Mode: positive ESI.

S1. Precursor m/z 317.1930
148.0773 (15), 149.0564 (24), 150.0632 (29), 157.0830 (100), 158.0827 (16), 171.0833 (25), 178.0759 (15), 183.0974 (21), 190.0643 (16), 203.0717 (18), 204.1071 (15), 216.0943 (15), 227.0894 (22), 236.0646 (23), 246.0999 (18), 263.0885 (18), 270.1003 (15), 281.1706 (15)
Precursor loses 2 H2O to 281.1706. It comes off at 68 s.

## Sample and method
Source: Homo sapiens
Acquired on: maXis (Bruker Daltonics maXis series)
Study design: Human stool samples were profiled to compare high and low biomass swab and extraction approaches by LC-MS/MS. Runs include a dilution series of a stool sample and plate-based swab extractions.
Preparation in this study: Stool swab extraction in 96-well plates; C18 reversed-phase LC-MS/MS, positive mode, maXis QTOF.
This injection: material: human stool
Dataset: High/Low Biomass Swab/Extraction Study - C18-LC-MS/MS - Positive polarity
Tags: HighBiomass, LowBiomass
Accession: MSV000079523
